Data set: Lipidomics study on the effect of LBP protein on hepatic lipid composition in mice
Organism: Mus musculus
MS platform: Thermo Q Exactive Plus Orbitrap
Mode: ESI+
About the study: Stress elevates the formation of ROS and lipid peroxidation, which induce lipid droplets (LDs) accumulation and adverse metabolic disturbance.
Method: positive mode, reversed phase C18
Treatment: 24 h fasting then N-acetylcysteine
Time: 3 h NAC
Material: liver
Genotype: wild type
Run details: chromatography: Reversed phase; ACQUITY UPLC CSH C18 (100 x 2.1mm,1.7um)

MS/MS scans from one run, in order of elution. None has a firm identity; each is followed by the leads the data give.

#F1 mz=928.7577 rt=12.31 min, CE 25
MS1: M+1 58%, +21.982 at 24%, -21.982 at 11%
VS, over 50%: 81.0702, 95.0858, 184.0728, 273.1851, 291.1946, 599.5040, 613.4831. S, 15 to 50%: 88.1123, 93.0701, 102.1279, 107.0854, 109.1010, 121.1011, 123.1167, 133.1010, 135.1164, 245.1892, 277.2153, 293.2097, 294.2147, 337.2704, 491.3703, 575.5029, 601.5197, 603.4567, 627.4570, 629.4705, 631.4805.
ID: Fragments with one fitting formula: 135.1164 C10H15+, 133.1010 C10H13+, 123.1167 C9H15+, 121.1011 C9H13+, 109.1010 C8H13+, 107.0854 C8H11+, 102.1279 C6H16N+, 95.0858 C7H11+, 93.0701 C7H9+, 88.1123 C5H14N+, 81.0702 C6H9+. No confident formula. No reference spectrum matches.

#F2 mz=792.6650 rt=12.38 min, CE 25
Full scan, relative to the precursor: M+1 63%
VS, over 50%: 264.2679 [C18H34N+]. S, 15 to 50%: 184.0730 [C9H12O4+•], 651.5338. M, 4 to 15%: 185.0767, 186.0775, 252.2678, 282.2786 [C18H36NO+], 612.6077 [C42H78NO+], 614.6229 [C42H80NO+], 630.6174 [C42H80NO2+].
ID: Tentatively the lipid HexCer 42:2;O2 (C48H91NO8, [M+H-H2O]+).

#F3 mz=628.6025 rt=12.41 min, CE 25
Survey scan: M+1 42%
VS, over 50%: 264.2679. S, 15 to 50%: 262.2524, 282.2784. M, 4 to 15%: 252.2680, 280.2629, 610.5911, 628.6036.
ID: Ion formula C42H78NO2+; adduct and structure open.

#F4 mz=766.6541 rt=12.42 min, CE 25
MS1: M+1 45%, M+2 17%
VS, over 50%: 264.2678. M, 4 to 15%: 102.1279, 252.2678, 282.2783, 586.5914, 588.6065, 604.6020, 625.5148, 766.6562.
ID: Best ion formula, uncertain: C46H88NO7+. This ion alone may not settle the call.

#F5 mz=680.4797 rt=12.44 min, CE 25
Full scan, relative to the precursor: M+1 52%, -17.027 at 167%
VS, over 50%: 495.2647 [C30H40O4P+], 551.3279 [C34H48O4P+], 607.3908 [C38H56O4P+ (C4H11N lost)], 663.4543 [C42H64O4P+ (NH3 lost)]. M, 4 to 15%: 81.0705 [C6H9+], 149.0961 [C10H13O+], 335.1880, 362.2668, 381.3031, 383.3133, 435.3444, 439.2013, 463.3762, 547.4677.
ID: [M+NH4]+ of C42H63O4P; probably Tris(2,4-di-tert-butylphenyl)phosphate, CC(C)(C)c1ccc(OP(=O)(Oc2ccc(C(C)(C)C)cc2C(C)(C)C)Oc2ccc(C(C)(C)C)cc2C(C)(C)C)c(C(C)(C)C)c1 or a near isomer.
Possible structures for C42H63O4P [M+NH4]+ (probability): Tris(2,4-di-tert-butylphenyl)phosphate, CC(C)(C)c1ccc(OP(=O)(Oc2ccc(C(C)(C)C)cc2C(C)(C)C)Oc2ccc(C(C)(C)C)cc2C(C)(C)C)c(C(C)(C)C)c1, p=0.35 | tris(3,5-ditert-butylphenyl) phosphate, CC(C)(C)c1cc(OP(=O)(Oc2cc(C(C)(C)C)cc(C(C)(C)C)c2)Oc2cc(C(C)(C)C)cc(C(C)(C)C)c2)cc(C(C)(C)C)c1, p=0.04 | not listed, p=0.61

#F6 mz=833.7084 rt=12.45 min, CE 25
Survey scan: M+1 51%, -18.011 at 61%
VS, over 50%: 184.0729 [C5H15NO4P+].
ID: Likely the lipid SM 42:0;O3 (C47H97N2O7P, [M+H]+).

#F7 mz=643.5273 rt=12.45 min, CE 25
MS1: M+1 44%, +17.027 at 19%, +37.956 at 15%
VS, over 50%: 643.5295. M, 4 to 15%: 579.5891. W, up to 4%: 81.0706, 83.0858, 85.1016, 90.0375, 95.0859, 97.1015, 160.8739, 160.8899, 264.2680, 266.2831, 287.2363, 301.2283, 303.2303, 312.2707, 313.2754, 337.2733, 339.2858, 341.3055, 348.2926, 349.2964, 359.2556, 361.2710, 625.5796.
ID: Ion formula C39H72NaO5+; adduct and structure open. This scan alone may not settle the call.

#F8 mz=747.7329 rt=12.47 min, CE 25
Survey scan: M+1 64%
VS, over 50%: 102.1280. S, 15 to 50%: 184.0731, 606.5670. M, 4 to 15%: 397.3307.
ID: Fragments with one fitting formula: 102.1280 C6H16N+. Formula candidates: C48H95N2O3+ (42% of fragment height). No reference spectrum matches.

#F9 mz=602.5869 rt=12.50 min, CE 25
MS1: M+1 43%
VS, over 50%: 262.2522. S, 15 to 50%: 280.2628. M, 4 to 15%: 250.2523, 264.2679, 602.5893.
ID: Ion formula C40H76NO2+; adduct and structure open.

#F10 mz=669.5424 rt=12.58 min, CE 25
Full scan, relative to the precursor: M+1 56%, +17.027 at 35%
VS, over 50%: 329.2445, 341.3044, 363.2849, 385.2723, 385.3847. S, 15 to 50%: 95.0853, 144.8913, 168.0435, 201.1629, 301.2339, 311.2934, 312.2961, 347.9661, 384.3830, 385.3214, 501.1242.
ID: Best ion formula, uncertain: C43H73O5+. This scan alone may not settle the call.

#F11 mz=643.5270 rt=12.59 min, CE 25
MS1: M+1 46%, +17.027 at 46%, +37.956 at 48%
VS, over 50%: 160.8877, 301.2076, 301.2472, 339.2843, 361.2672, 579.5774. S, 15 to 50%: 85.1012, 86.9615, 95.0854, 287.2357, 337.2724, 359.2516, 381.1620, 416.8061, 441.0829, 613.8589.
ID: Ion formula C39H72NaO5+; adduct and structure open. This scan alone may not settle the call.

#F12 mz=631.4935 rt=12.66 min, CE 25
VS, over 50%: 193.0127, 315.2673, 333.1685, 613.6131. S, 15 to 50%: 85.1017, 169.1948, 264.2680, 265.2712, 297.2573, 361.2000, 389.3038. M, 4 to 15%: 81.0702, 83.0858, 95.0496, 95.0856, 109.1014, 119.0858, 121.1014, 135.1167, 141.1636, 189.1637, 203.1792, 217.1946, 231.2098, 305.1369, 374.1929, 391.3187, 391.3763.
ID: Best ion formula, uncertain: C39H67O6+. The spectrum may be mixed.

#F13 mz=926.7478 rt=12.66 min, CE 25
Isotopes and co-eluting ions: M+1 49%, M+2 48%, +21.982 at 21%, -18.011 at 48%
VS, over 50%: 81.0703 [C6H9+], 95.0858 [C7H11+], 109.1012 [C8H13+], 121.1009 [C9H13+], 293.2105 [C18H29O3+], 597.4876 [C39H65O4+], 599.5056 [C39H67O4+], 838.6236. S, 15 to 50%: 79.0545 [C6H7+], 83.0857 [C6H11+], 88.1124, 91.0546 [C7H7+], 93.0705 [C7H9+], 97.1013 [C7H13+], 102.1279, 105.0701 [C8H9+], 107.0857 [C8H11+], 119.0856 [C9H11+], 123.1169 [C9H15+], 133.1008 [C10H13+], 135.1167 [C10H15+], 147.1165 [C11H15+], 163.1478 [C12H19+], 337.2732 [C21H37O3+], 595.4718 [C39H63O4+], 601.5232, 629.4627, 868.6861.
ID: Best ion formula, uncertain: C57H100NO8+. This scan alone may not settle the call.

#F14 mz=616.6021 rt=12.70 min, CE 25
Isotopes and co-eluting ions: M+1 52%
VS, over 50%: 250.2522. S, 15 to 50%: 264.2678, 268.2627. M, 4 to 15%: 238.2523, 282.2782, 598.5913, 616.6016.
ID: Best ion formula, uncertain: C41H78NO2+. The call may need more than this one scan.

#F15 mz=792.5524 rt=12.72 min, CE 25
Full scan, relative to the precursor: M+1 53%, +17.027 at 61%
VS, over 50%: 493.3880 [C30H53O5+], 651.5336. S, 15 to 50%: 184.0730 [C5H15NO4P+], 603.5337 [C39H71O4+]. M, 4 to 15%: 81.0703 [C6H9+], 83.0858 [C6H11+], 91.0544 [C7H7+], 93.0701 [C7H9+], 95.0860 [C7H11+], 97.1017 [C7H13+], 109.1014 [C8H13+], 119.0855 [C9H11+], 173.1169 [C9H17O3+], 264.2682 [C18H34N+], 265.2514, 301.2278, 607.5533, 656.5965 [C43H78NO3+].
ID: Ion formula C45H79NO8P+; adduct and structure open.

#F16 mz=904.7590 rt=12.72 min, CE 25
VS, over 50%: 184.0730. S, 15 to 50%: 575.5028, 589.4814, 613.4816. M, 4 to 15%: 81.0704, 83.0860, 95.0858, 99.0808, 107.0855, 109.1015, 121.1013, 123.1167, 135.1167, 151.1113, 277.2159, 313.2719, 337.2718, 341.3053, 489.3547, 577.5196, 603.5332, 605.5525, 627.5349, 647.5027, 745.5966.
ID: Fragments with one fitting formula: 135.1167 C10H15+, 123.1167 C9H15+, 109.1015 C8H13+, 99.0808 C6H11O+, 95.0858 C7H11+, 83.0860 C6H11+, 81.0704 C6H9+. No confident formula. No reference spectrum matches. The spectrum may be mixed.

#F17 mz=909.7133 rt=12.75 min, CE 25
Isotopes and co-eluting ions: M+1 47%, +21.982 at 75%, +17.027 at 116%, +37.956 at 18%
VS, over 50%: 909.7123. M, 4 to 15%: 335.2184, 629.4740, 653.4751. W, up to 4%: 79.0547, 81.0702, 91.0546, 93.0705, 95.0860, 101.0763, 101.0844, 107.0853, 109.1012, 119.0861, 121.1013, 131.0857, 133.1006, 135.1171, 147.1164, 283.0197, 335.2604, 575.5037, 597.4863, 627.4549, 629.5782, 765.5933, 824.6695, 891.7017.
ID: Fragments with one fitting formula: 147.1164 C11H15+, 135.1171 C10H15+, 131.0857 C10H11+, 121.1013 C9H13+, 119.0861 C9H11+, 109.1012 C8H13+, 107.0853 C8H11+, 95.0860 C7H11+, 93.0705 C7H9+, 91.0546 C7H7+, 81.0702 C6H9+, 79.0547 C6H7+. No confident formula. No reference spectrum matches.

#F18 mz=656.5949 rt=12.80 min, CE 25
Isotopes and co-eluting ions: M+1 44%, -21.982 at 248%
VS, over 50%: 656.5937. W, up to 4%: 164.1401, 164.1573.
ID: Ion formula C41H79NNaO3+; adduct and structure open. This ion alone may not settle the call.

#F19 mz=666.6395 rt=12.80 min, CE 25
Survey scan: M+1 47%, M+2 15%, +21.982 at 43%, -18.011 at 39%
VS, over 50%: 648.6278 [C42H82NO3+ (H2O lost)]. S, 15 to 50%: 264.2679, 282.2783, 300.2889, 318.2995 [C18H40NO3+], 666.6408 [C42H84NO4+ precursor]. M, 4 to 15%: 265.2492, 630.6185 [C42H80NO2+ (2 H2O lost)].
ID: Tentatively the lipid Cer 42:1;O3 (C42H83NO4, [M+H]+).
